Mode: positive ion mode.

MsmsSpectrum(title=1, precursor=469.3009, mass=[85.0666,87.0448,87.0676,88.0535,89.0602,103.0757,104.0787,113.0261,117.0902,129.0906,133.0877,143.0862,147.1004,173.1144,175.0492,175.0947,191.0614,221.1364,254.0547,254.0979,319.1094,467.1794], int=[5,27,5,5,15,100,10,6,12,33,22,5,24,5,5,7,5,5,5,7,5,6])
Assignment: Likely formula C22H44O10 ([M+H]+, ion C22H45O10+). Likely class: Organooxygen compounds. RT = 4.1 min.
Chance of each structure for C22H44O10 [M+H]+: C=CCOCCOCCOCCOCCOCCOCCOCCOCCOCCOC, p=0.30 | COCCOCCOCCOCCOCCOCCOCCOCCOC1CCCCO1, p=0.11 | something else, p=0.59
Assigned peaks: 85.0666 C5H9O+ | 87.0448 C4H7O2+ | 89.0602 C4H9O2+ | 103.0757 C5H11O2+ | 117.0902 C6H13O2+ | 129.0906 C7H13O2+ | 133.0877 C6H13O3+ | 143.0862 C11H11+ | 147.1004 C7H15O3+ | 175.0947 C8H15O4+ | 221.1364 C10H21O5+

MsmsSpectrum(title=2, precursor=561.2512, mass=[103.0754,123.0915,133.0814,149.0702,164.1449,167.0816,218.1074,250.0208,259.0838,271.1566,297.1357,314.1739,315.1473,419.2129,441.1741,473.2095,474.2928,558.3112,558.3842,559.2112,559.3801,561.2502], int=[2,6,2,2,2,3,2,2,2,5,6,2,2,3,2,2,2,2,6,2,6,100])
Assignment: Ion formula C24H42NaO13+; adduct and structure open. This ion alone may not settle the call. RT = 4.2 min

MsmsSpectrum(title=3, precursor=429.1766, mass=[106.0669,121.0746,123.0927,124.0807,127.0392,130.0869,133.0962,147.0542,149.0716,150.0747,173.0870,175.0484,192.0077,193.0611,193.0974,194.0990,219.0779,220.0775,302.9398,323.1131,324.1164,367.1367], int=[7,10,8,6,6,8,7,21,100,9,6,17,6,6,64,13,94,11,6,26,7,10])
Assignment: Tentative composition C21H25N4O6+. RT = 4.3 min.
Chance of each structure for C21H24N4O6 [M+H]+: Cc1ccc(NC(=O)Nc2ccc(C)c(NC(=O)OCCOCCO)c2)cc1N=C=O (in silico), p=0.14 | something else, p=0.86
Assigned peaks: 106.0669 C7H8N+ | 121.0746 C7H9N2+ | 123.0927 C7H11N2+ | 127.0392 C6H7O3+ | 130.0869 C6H12NO2+ | 133.0962 C5H13N2O2+ | 147.0542 C8H7N2O+ | 149.0716 C8H9N2O+ | 193.0611 C9H9N2O3+ | 193.0974 C10H13N2O2+ | 219.0779 C11H11N2O3+ | 220.0775 C15H10NO+ | 323.1131 C17H15N4O3+ loss of C4H10O3 | 367.1367 C19H19N4O4+ loss of C2H6O2

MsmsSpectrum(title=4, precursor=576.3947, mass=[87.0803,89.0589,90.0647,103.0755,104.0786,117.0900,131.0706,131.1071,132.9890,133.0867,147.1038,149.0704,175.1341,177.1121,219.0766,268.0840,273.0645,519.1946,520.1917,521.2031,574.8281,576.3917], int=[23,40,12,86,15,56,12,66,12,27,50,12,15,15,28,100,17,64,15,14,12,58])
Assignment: By mass alone: 89.0589 C4H9O2+. Possible markers: 89.0589 (polyethylene glycol unit). RT = 4.4 min

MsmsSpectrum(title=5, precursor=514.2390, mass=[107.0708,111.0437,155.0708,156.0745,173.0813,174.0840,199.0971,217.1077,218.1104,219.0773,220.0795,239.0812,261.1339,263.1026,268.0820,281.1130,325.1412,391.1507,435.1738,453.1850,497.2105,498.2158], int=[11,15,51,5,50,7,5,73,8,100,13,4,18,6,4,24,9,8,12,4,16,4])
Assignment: Tentative composition C23H36N3O10+. RT = 4.4 min.
Assigned peaks: 107.0708 C4H11O3+ | 111.0437 C6H7O2+ | 155.0708 C8H11O3+ | 173.0813 C8H13O4+ | 199.0971 C10H15O4+ | 217.1077 C10H17O5+ | 219.0773 C11H11N2O3+ | 261.1339 C12H21O6+ | 263.1026 C13H15N2O4+ | 268.0820 C12H14NO6+ | 281.1130 C13H17N2O5+ | 435.1738 C21H27N2O8+ loss of C2H9NO2 | 453.1850 C21H29N2O9+ loss of C2H7NO | 497.2105 C23H33N2O10+ loss of NH3

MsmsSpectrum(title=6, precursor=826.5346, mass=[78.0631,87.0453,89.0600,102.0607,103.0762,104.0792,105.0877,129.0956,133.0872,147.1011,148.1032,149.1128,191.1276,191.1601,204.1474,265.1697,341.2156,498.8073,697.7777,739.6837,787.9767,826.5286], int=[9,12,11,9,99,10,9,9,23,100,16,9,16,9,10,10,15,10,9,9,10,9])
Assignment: By mass alone: 89.0600 C4H9O2+, 87.0453 C4H7O2+. RT = 4.5 min

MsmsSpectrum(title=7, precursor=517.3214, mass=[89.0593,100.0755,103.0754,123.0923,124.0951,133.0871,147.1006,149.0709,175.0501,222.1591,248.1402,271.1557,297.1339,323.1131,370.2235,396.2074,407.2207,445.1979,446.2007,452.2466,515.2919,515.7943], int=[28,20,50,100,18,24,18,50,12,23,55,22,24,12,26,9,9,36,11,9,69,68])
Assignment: By mass alone: 123.0923 C7H11N2+, 89.0593 C4H9O2+. Possible markers: 89.0593 (polyethylene glycol unit). RT = 4.5 min

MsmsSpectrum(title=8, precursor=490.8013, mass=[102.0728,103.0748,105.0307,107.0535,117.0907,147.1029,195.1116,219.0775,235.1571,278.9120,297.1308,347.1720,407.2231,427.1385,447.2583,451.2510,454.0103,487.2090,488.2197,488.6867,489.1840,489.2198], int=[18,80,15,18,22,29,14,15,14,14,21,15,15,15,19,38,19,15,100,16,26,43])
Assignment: Unassigned. RT = 4.6 min

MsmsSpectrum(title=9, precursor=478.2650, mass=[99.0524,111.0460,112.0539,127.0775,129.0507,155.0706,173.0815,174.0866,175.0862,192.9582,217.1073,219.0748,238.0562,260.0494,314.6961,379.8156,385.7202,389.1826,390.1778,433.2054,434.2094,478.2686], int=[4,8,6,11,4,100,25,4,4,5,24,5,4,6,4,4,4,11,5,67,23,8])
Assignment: Mass differences fit C2H7N to 433.2054. By mass alone: 111.0460 C6H7O2+. RT = 4.7 min

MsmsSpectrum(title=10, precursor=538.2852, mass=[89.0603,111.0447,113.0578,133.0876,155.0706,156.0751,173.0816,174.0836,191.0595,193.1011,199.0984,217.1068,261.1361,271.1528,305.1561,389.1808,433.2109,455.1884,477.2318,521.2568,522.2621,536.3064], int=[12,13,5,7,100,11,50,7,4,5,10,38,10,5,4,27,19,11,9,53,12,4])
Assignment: Likely formula C24H40O12 ([M+NH4]+, ion C24H44NO12+). Likely class: Carboxylic acids and derivatives. This scan alone may not settle the call. RT = 4.8 min.
Assigned peaks: 89.0603 C4H9O2+ | 111.0447 C6H7O2+ | 133.0876 C6H13O3+ | 155.0706 C8H11O3+ | 173.0816 C8H13O4+ | 193.1011 C15H13+ | 199.0984 C10H15O4+ | 217.1068 C10H17O5+ | 271.1528 C14H23O5+ | 389.1808 C18H29O9+ loss of C6H15NO3 | 477.2318 C22H37O11+ loss of C2H7NO | 521.2568 C24H41O12+ loss of NH3

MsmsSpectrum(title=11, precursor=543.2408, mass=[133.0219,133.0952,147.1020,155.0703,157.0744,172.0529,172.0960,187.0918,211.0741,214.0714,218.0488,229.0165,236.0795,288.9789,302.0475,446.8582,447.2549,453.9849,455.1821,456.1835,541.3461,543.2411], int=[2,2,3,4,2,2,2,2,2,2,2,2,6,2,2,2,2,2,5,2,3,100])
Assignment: Tentative composition C24H40NaO12+. This ion alone may not settle the call. RT = 4.8 min

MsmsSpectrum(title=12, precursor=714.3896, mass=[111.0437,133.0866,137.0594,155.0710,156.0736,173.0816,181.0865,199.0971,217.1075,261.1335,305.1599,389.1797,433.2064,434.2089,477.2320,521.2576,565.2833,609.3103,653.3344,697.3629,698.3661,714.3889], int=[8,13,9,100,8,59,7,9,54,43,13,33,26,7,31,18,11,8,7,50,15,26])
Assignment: Likely formula C32H56O16 ([M+NH4]+, ion C32H60NO16+). RT = 4.9 min.
Assigned peaks: 111.0437 C6H7O2+ | 133.0866 C6H13O3+ | 137.0594 C8H9O2+ | 155.0710 C8H11O3+ | 173.0816 C8H13O4+ | 181.0865 C10H13O3+ | 199.0971 C10H15O4+ | 217.1075 C10H17O5+ | 261.1335 C12H21O6+ | 305.1599 C14H25O7+ | 433.2064 C20H33O10+ | 477.2320 C22H37O11+ | 521.2576 C24H41O12+ loss of C8H19NO4 | 565.2833 C26H45O13+ loss of C6H15NO3 | 609.3103 C28H49O14+ loss of C4H11NO2 | 653.3344 C30H53O15+ loss of C2H7NO | 697.3629 C32H57O16+ loss of NH3 | 714.3889 precursor

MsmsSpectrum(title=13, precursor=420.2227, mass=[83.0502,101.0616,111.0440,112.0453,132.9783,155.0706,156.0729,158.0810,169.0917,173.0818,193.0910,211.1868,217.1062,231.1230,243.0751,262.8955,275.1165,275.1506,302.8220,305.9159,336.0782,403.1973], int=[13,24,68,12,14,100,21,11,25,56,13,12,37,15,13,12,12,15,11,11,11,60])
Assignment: Likely formula C19H30O9 ([M+NH4]+, ion C19H34NO9+). This scan alone may not settle the call. RT = 5.1 min.
Assigned peaks: 83.0502 C5H7O+ | 101.0616 C5H9O2+ | 111.0440 C6H7O2+ | 132.9783 C3HO6+ | 155.0706 C8H11O3+ | 158.0810 C7H12NO3+ | 173.0818 C8H13O4+ | 217.1062 C10H17O5+ | 231.1230 C11H19O5+ loss of C8H15NO4 | 275.1506 C13H23O6+ loss of C6H11NO3 | 403.1973 C19H31O9+ loss of NH3

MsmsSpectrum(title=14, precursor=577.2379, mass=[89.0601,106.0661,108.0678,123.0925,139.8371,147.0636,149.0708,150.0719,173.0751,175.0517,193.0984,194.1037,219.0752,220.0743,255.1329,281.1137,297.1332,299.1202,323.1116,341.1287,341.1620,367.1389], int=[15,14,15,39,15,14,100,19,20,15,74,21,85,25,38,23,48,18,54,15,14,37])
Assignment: Candidate ion formulas, none certain: C27H37N4O8S+ (97% of fragment height). By mass alone: 123.0925 C7H11N2+, 89.0601 C4H9O2+. RT = 5.1 min

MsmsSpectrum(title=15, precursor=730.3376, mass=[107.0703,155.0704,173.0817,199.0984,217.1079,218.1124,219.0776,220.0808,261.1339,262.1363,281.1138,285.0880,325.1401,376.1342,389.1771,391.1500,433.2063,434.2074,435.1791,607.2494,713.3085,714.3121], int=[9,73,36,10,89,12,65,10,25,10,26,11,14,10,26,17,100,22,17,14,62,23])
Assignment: Candidate ion formulas, none certain: C40H48N3O10+ (100% of fragment height); C33H52N3O15+ (100% of fragment height). Mass differences fit NH3 to 713.3085. RT = 5.2 min

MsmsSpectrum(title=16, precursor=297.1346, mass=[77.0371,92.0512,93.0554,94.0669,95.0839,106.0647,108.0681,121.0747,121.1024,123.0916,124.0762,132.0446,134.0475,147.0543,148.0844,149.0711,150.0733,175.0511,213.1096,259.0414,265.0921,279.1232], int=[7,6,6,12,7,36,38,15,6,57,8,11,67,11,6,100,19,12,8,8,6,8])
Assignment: Possibly a dimer of the ion at 149.0711. By mass alone: 121.1024 C9H13+, 94.0669 C6H8N+. RT = 5.3 min

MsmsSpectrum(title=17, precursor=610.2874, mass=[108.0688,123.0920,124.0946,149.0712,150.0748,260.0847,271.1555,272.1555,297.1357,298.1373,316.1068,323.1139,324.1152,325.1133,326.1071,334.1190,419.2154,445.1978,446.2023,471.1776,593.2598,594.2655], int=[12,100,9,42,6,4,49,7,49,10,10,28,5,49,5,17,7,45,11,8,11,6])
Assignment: Candidate ion formulas, none certain: C36H40N3O6+ (97% of fragment height). Mass differences fit NH3 to 593.2598. RT = 5.4 min

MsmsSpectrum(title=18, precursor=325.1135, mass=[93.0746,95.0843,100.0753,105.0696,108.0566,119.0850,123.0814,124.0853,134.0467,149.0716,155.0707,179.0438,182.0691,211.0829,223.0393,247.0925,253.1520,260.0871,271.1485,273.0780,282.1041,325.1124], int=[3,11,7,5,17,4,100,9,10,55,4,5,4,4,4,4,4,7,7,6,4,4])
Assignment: Candidate ion formulas, none certain: C13H17N4O6+ (89% of fragment height). RT = 5.4 min

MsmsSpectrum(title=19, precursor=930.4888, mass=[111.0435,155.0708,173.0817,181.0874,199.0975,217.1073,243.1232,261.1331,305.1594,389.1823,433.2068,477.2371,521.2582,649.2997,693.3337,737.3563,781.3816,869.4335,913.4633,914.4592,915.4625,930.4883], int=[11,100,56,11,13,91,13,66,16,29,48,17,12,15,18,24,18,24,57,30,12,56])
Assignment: Tentative composition C42H76NO21+. RT = 5.5 min.
Assigned peaks: 111.0435 C6H7O2+ | 155.0708 C8H11O3+ | 173.0817 C8H13O4+ | 181.0874 C10H13O3+ | 199.0975 C10H15O4+ | 217.1073 C10H17O5+ | 243.1232 C12H19O5+ | 261.1331 C12H21O6+ | 305.1594 C14H25O7+ | 389.1823 C18H29O9+ | 477.2371 C22H37O11+ | 521.2582 C24H41O12+ | 649.2997 C26H49O18+ | 693.3337 C32H53O16+ | 737.3563 C34H57O17+ loss of C8H19NO4 | 781.3816 C36H61O18+ loss of C6H15NO3 | 869.4335 C40H69O20+ loss of C2H7NO | 913.4633 C42H73O21+ loss of NH3 | 914.4592 C41H72NO21+ loss of CH4 | 930.4883 precursor

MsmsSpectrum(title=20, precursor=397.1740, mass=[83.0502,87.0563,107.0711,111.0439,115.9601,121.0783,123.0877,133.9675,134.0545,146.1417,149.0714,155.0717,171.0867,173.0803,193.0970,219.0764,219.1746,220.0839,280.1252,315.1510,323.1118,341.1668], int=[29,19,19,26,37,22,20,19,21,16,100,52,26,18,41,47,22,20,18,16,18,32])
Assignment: By mass alone: 146.1417 C5H16N5+, 87.0563 C3H7N2O+. RT = 5.6 min

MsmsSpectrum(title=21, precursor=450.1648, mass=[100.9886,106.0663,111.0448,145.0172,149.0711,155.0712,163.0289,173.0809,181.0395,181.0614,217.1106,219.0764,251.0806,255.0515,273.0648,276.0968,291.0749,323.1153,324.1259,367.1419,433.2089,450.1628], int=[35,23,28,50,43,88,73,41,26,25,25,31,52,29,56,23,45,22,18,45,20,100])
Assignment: Candidate ion formulas, none certain: C24H24N3O6+ (96% of fragment height). RT = 5.7 min

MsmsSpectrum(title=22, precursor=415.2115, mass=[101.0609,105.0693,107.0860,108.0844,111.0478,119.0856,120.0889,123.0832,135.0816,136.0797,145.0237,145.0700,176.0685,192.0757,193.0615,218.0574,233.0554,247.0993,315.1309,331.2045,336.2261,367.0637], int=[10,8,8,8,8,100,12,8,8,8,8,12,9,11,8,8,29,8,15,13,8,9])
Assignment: Tentative composition C22H32NaO6+. RT = 5.9 min.
Chance of each structure for C22H32O6 [M+Na]+: CC(=O)OCC(=CC(=O)O)CCC1C(C=O)=CC(O)C2C(C)(C)CCCC12C, p=0.31 | something else, p=0.69
Assigned peaks: 101.0609 C5H9O2+ | 107.0860 C8H11+ | 119.0856 C9H11+ | 135.0816 C9H11O+ | 193.0615 C12H10NaO+ | 247.0993 C14H15O4+ loss of C8H17NaO2

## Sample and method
Instrument: maXis
This injection: method: C18 reversed phase, positive mode, LC-MS/MS, maXis Impact; run type: blank
Study: Swab background analysis of catchall buccal swabs
